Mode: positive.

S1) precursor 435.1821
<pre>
81.0725   10
190.0753   11
214.8555   10
236.1322   14
245.0980   9 = C18H13O+
263.1084   11 = C18H15O2+
309.0315   10
319.0993   17 = C20H15O4+
347.0459   9
347.0902   51 = C21H15O5+ (loss of C5H12O)
350.1152   10
352.2556   9
365.1035   13 = C21H17O6+ (loss of C5H10)
403.1568   100 = C25H23O5+ (loss of CH4O)
</pre>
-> Best ion formula, uncertain: C26H27O6+. A better scan would help confirm this. It comes off at 4.2 min.
Candidates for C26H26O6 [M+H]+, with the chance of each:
- Auriculin, COc1ccc(-c2coc3c(CC=C(C)C)c4c(c(O)c3c2=O)C=CC(C)(C)O4)c(O)c1 (0.06)
- COc1cc(O)ccc1-c1coc2c(CC=C(C)C)c3c(c(O)c2c1=O)C=CC(C)(C)O3 (0.06)
- Lonchocarpic acid, COc1c2c(c(CC=C(C)C)c3oc(=O)c(-c4ccc(O)cc4)c(O)c13)OC(C)(C)C=C2 (0.04)
- not listed (0.84)

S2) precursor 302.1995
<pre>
70.0665   32 = C4H8N+
71.0443   11
79.0803   10
93.0724   11
95.0881   22
97.9937   10
126.0932   100 = C7H12NO+
141.0939   13
152.9973   14
155.0116   18
167.0312   9
179.9539   9
222.1579   9
224.0791   13
</pre>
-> Best ion formula, uncertain: C15H28NO5+. A better scan would help confirm this. It comes off at 1.7 min.

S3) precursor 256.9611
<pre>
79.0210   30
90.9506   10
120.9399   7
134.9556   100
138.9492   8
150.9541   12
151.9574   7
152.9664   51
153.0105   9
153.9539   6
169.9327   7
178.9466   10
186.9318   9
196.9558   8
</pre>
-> Likely inorganic or metal-containing ion. It comes off at 8.0 min.

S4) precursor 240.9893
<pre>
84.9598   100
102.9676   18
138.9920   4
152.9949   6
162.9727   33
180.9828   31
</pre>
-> Likely inorganic or metal-containing ion. It comes off at 7.9 min.

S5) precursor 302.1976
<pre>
70.0653   84 = C4H8N+
95.0861   88 = C7H11+
123.0811   30 = C8H11O+
126.0920   100 = C7H12NO+
138.0163   11
141.0896   24 = C8H13O2+
146.9952   12
149.1327   21 = C11H17+
165.0101   18
179.1095   10
223.0810   10
224.2006   16 = C14H26NO+ (loss of CH2O4)
231.1016   11
248.1666   22 = C15H22NO2+ (loss of 3 H2O)
</pre>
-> Best ion formula, uncertain: C15H28NO5+. It comes off at 1.9 min.

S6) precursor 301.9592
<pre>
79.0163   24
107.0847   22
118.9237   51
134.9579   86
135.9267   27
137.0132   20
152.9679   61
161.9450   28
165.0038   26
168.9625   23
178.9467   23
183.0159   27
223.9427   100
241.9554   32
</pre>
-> Likely inorganic or metal-containing ion. It comes off at 8.0 min.

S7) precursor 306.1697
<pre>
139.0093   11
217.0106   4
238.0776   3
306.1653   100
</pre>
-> Composition C15H25NNaO4+; not identified further. Another ion of the same compound would help confirm this. It comes off at 2.1 min.

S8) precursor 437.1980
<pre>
89.0591   5
93.0707   7 = C7H9+
105.0320   4 = C7H5O+
121.0402   6
121.0660   100 = C8H9O+
163.0754   13 = C10H11O2+
222.9101   5
257.0331   4
275.1304   18 = C16H19O4+
276.1315   7
301.1147   8
307.1053   4
363.1618   27 = C23H23O4+ (loss of C3H6O2)
405.1777   12
</pre>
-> Best ion formula, uncertain: C26H29O6+. A better scan would help confirm this. It comes off at 4.4 min.

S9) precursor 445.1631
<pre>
144.0646   3
201.1702   5
225.0225   4
281.0798   37
282.0798   7
296.0988   4
297.1157   9 = C18H17O4+
298.1111   6
366.2340   5
384.2527   3
385.1505   4
427.3152   8
445.1630   100 = C25H26NaO6+ (precursor)
</pre>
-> Likely formula C25H26O6 ([M+Na]+, ion C25H26NaO6+). It comes off at 4.0 min.
Candidates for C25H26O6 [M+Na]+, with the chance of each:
- CC1Oc2c(c(O)c3c(c2C(CC(=O)O)c2ccccc2)OC(C)(C)C=C3)C(=O)C1C (0.30)
- CC1Oc2c3c(c(C(CC(=O)O)c4ccccc4)c(O)c2C(=O)C1C)OC(C)(C)C=C3 (0.05)
- not listed (0.65)

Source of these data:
Mass spectrometer: Maxis II HD Bruker q-TOF
Study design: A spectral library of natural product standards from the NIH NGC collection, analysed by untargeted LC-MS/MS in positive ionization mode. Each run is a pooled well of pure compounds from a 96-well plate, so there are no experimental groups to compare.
Run type: standard
Project: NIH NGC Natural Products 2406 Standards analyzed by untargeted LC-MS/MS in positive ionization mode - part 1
